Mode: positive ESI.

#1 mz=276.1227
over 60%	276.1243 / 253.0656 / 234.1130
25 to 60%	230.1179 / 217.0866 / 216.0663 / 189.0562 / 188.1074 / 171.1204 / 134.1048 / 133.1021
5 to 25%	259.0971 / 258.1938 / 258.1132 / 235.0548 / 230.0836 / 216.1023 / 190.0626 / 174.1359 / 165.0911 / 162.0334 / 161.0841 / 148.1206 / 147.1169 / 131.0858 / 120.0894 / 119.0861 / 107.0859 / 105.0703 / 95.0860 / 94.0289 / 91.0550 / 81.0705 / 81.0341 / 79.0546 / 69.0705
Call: Best ion formula, uncertain: C15H18NO4+. Retention time: 663 s.
Peaks:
- 69.0705: C5H9+
- 79.0546: C6H7+
- 81.0341: C5H5O+
- 81.0705: C6H9+
- 91.0550: C7H7+
- 94.0289: C5H4NO+
- 95.0860: C7H11+
- 105.0703: C8H9+
- 107.0859: C8H11+
- 119.0861: C9H11+
- 131.0858: C10H11+
- 133.1021: C10H13+
- 147.1169: C11H15+
- 161.0841: C10H11NO+•
- 165.0911: C10H13O2+
- 188.1074: C12H14NO+ (loss of C3H4O3)
- 189.0562: C11H9O3+ (loss of C4H9NO)
- 190.0626: C11H10O3+•
- 216.0663: C12H10NO3+ (loss of C3H8O)
- 216.1023: C13H14NO2+ (loss of C2H4O2)
- 217.0866: C13H13O3+ (loss of C2H5NO)
- 230.1179: C14H16NO2+ (loss of CH2O2)
- 234.1130: C13H16NO3+ (loss of C2H2O)
- 258.1132: C15H16NO3+ (loss of H2O)
- 259.0971: C15H15O4+ (loss of NH3)
- 276.1243: C15H18NO4+ (precursor)

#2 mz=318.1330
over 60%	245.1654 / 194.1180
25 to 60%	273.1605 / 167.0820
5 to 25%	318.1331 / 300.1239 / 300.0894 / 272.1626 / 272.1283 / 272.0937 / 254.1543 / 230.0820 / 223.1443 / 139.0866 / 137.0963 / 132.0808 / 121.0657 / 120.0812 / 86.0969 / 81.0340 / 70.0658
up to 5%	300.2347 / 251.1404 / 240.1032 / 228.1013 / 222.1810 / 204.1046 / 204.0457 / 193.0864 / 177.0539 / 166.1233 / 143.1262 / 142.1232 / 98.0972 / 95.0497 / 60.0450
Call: Ion formula C17H20NO5+; adduct and structure open. This ion alone may not settle the call. Some main peaks are unassigned, so the spectrum may be mixed. Retention time: 656 s.

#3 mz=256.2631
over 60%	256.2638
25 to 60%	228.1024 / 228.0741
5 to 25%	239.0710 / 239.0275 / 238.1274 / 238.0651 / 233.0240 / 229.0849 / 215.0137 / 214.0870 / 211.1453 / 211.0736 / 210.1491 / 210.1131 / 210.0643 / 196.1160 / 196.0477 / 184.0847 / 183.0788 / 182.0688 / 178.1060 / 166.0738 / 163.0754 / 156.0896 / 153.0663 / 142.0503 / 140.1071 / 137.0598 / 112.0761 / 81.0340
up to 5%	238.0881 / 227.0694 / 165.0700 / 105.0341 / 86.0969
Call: Small ions: 86.0969 C5H12N+. Retention time: 656 s.

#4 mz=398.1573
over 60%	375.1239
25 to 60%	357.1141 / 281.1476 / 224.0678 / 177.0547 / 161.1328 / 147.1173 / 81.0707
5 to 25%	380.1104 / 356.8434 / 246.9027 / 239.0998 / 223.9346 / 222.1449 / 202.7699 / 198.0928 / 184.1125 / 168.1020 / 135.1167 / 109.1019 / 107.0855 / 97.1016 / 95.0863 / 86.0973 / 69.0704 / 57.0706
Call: Small ions: 161.1328 C12H17+, 147.1173 C11H15+, 109.1019 C8H13+, 107.0855 C8H11+, 97.1016 C7H13+, 95.0863 C7H11+, 81.0707 C6H9+, 69.0704 C5H9+, 57.0706 C4H9+. Retention time: 656 s.

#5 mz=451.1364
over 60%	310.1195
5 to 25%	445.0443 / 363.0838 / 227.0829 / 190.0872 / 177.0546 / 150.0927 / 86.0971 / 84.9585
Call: Precursor loses C2H8NO4P to 310.1195. Small ions: 86.0971 C5H12N+. Retention time: 656 s.

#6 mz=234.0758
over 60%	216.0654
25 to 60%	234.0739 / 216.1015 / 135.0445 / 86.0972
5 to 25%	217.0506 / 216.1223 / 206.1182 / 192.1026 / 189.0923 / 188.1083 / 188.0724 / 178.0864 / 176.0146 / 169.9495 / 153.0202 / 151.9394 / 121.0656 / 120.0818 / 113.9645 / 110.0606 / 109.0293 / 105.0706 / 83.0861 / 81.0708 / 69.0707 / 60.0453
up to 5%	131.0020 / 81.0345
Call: Precursor loses NH3 to 217.0506, H2O to 216.0654. Small ions: 121.0656 C8H9O+, 120.0818 C8H10N+, 110.0606 C6H8NO+, 109.0293 C6H5O2+, 105.0706 C8H9+, 83.0861 C6H11+. Retention time: 658 s.

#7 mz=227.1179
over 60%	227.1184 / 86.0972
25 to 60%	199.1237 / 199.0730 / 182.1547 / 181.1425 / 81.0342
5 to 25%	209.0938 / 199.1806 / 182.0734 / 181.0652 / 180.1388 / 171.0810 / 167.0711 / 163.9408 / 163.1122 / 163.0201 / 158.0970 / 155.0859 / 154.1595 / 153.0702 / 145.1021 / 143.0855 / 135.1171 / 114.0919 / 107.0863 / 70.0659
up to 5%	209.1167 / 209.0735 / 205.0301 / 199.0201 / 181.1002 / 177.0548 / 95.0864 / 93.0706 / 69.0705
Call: Best ion formula, uncertain: C14H15N2O+. Retention time: 658 s.

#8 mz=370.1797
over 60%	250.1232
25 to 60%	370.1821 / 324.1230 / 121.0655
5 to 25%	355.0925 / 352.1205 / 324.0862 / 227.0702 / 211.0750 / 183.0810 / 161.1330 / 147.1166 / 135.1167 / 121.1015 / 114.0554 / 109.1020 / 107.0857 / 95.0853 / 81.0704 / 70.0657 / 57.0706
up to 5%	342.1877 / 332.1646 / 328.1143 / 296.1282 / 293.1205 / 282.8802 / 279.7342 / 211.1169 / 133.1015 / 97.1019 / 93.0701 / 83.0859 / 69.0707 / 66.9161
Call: Ranked ion formulas (unconfirmed): C25H24NO2+ (score 0.71, explains 59%). Assuming C25H24NO2+: fragment formulas: 250.1232 C17H16NO+, 183.0810 C13H11O+, 161.1330 C12H17+, 147.1166 C11H15+, 135.1167 C10H15+, 133.1015 C10H13+, 121.1015 C9H13+, 121.0655 C8H9O+, 114.0554 C5H8NO2+, 109.1020 C8H13+, 107.0857 C8H11+, 97.1019 C7H13+, 95.0853 C7H11+, 93.0701 C7H9+, 81.0704 C6H9+, 70.0657 C4H8N+, 69.0707 C5H9+, 57.0706 C4H9+. Retention time: 658 s.

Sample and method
Source given for the study: cereal vinegar sediment (food)
Instrument: Q Exactive HF-X
This injection: material: cereal vinegar sediment; method: positive mode, HSS T3, Q Exactive HF-X; extract: 80% methanol
Data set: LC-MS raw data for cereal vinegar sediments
